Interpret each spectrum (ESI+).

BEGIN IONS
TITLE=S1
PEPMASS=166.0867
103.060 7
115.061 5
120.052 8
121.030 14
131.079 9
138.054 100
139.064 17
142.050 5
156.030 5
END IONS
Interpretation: Best ion formula, uncertain: C9H12NO2+. This scan alone may not settle the call. Elutes at 2.6 min.
Peak formulas, by exact mass: 138.054: C7H8NO2+; 121.030: C7H5O2+
Ranked candidates for C9H11NO2 [M+H]+: Phenylalanine, NC(Cc1ccccc1)C(=O)O: 0.09; Atrolactamide, CC(O)(C(N)=O)c1ccccc1: 0.03; not listed: 0.88

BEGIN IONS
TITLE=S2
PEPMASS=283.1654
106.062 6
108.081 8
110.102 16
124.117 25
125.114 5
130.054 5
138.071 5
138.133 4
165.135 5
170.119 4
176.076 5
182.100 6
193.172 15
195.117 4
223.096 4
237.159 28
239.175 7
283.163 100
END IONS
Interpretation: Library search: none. No formula scored well. Neutral losses: CO2 to 239.175, CH2O2 to 237.159. Elutes at 2.8 min.

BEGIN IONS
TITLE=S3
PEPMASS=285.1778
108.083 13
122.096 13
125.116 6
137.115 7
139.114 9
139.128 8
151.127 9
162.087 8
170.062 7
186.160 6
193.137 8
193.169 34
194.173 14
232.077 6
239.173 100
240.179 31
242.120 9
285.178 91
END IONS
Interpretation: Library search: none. No formula scored well. Neutral losses: CH2O2 to 239.173. Small ions: 139.114 C9H15O+, 108.083 C7H10N+. Elutes at 3.2 min.

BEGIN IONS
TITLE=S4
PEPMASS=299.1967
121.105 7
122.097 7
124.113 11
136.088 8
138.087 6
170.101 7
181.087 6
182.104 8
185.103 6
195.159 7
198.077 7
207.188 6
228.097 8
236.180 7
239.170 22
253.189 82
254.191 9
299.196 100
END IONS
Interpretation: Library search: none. Candidate ion formulas, none certain: C15H27N2O4+ (score 0.74, explains 63%). Top candidate: [M+H]+ of C15H26N2O4. If C15H27N2O4+: assigned ions: 253.189 C14H25N2O2+, 207.188 C13H23N2+, 198.077 C9H12NO4+, 181.087 C10H13O3+, 124.113 C8H14N+, 122.097 C8H12N+. Elutes at 3.5 min.

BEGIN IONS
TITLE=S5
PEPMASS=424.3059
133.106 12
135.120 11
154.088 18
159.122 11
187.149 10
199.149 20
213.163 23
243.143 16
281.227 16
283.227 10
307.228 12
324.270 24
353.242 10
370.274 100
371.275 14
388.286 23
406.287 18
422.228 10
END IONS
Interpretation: Best ion formula, uncertain: C24H42NO5+. Elutes at 3.6 min.
Peak formulas, by exact mass: 388.286: C24H38NO3+; 370.274: C24H36NO2+; 324.270: C23H34N+; 307.228: C19H31O3+; 283.227: C17H31O3+; 281.227: C21H29+; 213.163: C16H21+; 199.149: C15H19+; 187.149: C14H19+; 154.088: C8H12NO2+

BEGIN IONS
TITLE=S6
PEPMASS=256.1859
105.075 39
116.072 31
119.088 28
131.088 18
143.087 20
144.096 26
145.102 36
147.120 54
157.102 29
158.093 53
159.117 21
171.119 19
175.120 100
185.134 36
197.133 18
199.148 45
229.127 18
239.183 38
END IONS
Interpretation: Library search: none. No formula scored well. Elutes at 4.1 min.

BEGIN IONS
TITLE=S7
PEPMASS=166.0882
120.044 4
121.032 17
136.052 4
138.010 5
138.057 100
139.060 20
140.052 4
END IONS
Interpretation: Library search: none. Candidate ion formulas, none certain: C6H16NO2S+ (score 0.29, explains 52%). Neutral losses: C2H4 to 138.057, C2H7N to 121.032. Elutes at 4.6 min.

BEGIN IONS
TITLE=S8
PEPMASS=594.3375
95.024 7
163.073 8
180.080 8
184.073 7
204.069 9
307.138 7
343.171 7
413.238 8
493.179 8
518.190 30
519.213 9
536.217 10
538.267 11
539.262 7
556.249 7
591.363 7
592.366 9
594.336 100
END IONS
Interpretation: Composition C33H49NNaO7+; not identified further. This scan alone may not settle the call. Elutes at 4.8 min.

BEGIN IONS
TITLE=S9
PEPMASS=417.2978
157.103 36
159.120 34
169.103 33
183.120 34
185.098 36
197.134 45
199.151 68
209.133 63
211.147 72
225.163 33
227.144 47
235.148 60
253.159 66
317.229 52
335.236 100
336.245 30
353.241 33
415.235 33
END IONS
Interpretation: Best ion formula, uncertain: C26H41O4+. Elutes at 5.6 min.
Peak formulas, by exact mass: 335.236: C24H31O+; 317.229: C24H29+; 227.144: C16H19O+; 225.163: C17H21+; 211.147: C16H19+; 209.133: C16H17+; 199.151: C15H19+; 197.134: C15H17+; 185.098: C13H13O+; 183.120: C14H15+; 169.103: C13H13+; 157.103: C12H13+

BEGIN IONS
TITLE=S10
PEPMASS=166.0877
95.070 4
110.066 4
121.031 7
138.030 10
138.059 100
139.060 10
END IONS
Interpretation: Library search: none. Candidate ion formulas, none certain: C6H16NO2S+ (score 0.10, explains 41%). Elutes at 5.7 min.

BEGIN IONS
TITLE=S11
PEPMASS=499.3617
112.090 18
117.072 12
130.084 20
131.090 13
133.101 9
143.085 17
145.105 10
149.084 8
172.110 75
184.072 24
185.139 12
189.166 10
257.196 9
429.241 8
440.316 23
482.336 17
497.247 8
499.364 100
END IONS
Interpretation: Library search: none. No formula scored well. Neutral losses: NH3 to 482.336. Elutes at 5.7 min.

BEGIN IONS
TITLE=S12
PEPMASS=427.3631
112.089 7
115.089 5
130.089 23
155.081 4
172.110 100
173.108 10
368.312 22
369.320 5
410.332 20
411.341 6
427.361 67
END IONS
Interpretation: [M+H]+ of C23H46N4O3; probably CCCCCCCCCCCCCCCC(=O)NC(CCCN=C(N)N)C(=O)OC or a near isomer. Elutes at 5.8 min.
Peak formulas, by exact mass: 427.361: C23H47N4O3+ precursor; 369.320: C20H41N4O2+; 173.108: C11H13N2+; 155.081: C7H11N2O2+
Ranked candidates for C23H46N4O3 [M+H]+: CCCCCCCCCCCCCCCC(=O)NC(CCCN=C(N)N)C(=O)OC: 0.72; not listed: 0.28

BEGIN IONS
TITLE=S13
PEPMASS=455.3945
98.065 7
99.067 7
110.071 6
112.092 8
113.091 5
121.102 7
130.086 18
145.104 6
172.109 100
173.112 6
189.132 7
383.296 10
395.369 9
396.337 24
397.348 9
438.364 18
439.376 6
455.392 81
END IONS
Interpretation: Ion C25H51N4O3+, likely [M+H]+ of C25H50N4O3; structure open. This scan alone may not settle the call. Elutes at 6.2 min.
Peak formulas, by exact mass: 455.392: C25H51N4O3+ precursor; 397.348: C23H45N2O3+; 395.369: C24H47N2O2+; 172.109: C7H14N3O2+; 130.086: C6H12NO2+; 121.102: C9H13+; 110.071: C5H8N3+
Ranked candidates for C25H50N4O3 [M+H]+: CCCCCCCCCCCCCCCCCC(=O)NC(CCCN=C(N)N)C(=O)OC: 0.33; 4-(diaminomethylideneamino)-2-(icosanoylamino)butanoic acid, CCCCCCCCCCCCCCCCCCCC(=O)NC(CCN=C(N)N)C(=O)O: 0.08; not listed: 0.59

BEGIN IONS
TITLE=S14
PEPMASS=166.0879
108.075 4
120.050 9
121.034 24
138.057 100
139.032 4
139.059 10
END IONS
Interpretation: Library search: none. Candidate ion formulas, none certain: C6H16NO2S+ (score 0.25, explains 71%); C9H12NO2+ (score 0.10, explains 40%). Neutral losses: C2H4 to 138.057. Elutes at 6.2 min.

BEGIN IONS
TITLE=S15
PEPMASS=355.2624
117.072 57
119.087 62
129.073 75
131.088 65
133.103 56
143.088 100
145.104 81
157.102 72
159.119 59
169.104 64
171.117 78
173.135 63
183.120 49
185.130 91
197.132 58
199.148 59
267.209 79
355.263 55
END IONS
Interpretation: Composition C24H35O2+; not identified further. Elutes at 7.0 min.
Peak formulas, by exact mass: 355.263: C24H35O2+ precursor; 267.209: C20H27+; 199.148: C15H19+; 197.132: C15H17+; 173.135: C13H17+; 171.117: C13H15+; 169.104: C13H13+; 159.119: C12H15+; 157.102: C12H13+; 133.103: C10H13+; 131.088: C10H11+; 119.087: C9H11+

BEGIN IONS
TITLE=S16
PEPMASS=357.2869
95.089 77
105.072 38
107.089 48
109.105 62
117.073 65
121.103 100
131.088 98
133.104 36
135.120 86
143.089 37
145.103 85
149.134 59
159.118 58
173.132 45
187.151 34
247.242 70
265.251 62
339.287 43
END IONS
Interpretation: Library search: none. No formula scored well. Small ions: 149.134 C11H17+, 121.103 C9H13+. Elutes at 7.2 min.

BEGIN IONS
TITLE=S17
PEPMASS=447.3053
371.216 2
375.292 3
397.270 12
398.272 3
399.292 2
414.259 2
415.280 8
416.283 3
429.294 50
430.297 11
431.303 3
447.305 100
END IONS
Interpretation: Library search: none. No formula scored well. Neutral losses: H2O to 429.294, CH4O to 415.280. Elutes at 7.2 min.

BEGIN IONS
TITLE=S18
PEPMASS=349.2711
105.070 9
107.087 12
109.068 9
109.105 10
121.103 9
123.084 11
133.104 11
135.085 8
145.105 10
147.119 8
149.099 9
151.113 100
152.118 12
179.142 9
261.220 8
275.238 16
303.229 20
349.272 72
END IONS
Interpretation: Best ion formula, uncertain: C22H37O3+. Elutes at 7.2 min.
Peak formulas, by exact mass: 349.272: C22H37O3+ precursor; 275.238: C19H31O+; 261.220: C18H29O+; 179.142: C12H19O+; 151.113: C10H15O+; 147.119: C11H15+; 121.103: C9H13+; 107.087: C8H11+; 105.070: C8H9+

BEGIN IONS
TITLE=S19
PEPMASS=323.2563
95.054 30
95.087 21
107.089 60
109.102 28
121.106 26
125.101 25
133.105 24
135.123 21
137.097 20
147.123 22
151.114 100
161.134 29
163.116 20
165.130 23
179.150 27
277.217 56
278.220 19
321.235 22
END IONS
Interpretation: Best ion formula, uncertain: C20H35O3+. Some main peaks are unassigned, so the spectrum may be mixed. Elutes at 7.3 min.

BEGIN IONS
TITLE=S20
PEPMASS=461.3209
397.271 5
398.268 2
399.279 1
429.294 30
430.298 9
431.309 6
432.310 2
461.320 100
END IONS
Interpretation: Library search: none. Candidate ion formulas, none certain: C23H45N2O7+ (score 0.15, explains 96%). Neutral losses: CH2O to 431.309, CH4O to 429.294. Elutes at 7.9 min.

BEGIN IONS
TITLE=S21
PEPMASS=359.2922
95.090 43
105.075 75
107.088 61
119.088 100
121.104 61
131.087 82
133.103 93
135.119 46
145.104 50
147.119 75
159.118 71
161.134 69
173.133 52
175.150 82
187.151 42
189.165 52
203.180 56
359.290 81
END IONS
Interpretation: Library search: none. No formula scored well. Elutes at 8.3 min.

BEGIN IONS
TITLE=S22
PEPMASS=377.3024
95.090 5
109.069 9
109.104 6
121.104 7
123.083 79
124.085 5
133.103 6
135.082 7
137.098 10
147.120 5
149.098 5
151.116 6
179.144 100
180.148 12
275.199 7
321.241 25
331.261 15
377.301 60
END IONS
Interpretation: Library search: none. No formula scored well. Neutral losses: C2H6O to 331.261, C4H8 to 321.241. Elutes at 8.3 min.

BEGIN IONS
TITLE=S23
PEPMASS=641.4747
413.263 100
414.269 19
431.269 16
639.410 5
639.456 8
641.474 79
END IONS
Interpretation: [M+Na]+ of C38H66O6; probably CCCCCCCCCCCCCC(=O)OC1CCC2(C)C(C1)CC(O)C1C2CC(O)C2(C)C(C(C)CCC(=O)O)CCC12 or a near isomer. Elutes at 8.4 min.
Peak formulas, by exact mass: 641.474: C38H66NaO6+ precursor; 413.263: C24H38NaO4+
Ranked candidates for C38H66O6 [M+Na]+: CCCCCCCCCCCCCC(=O)OC1CCC2(C)C(C1)CC(O)C1C2CC(O)C2(C)C(C(C)CCC(=O)O)CCC12: 0.70; not listed: 0.30

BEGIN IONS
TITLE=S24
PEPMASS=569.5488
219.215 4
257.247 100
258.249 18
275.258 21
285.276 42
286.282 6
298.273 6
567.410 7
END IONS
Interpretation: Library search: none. Candidate ion formulas, none certain: C36H73O4+ (score 0.69, explains 42%). Top candidate: [M+H]+ of C36H72O4. If C36H73O4+: fragment formulas: 285.276 C18H37O2+, 275.258 C16H35O3+, 257.247 C16H33O2+. Elutes at 8.5 min.

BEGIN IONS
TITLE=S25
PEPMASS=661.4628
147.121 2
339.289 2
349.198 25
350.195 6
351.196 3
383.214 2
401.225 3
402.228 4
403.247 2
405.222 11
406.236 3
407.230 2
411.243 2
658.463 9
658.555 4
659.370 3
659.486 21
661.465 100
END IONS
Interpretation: Best ion formula, uncertain: C37H66NaO8+. Elutes at 8.7 min.

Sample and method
Source given for the study: animalia
Instrument: maXis
Preparation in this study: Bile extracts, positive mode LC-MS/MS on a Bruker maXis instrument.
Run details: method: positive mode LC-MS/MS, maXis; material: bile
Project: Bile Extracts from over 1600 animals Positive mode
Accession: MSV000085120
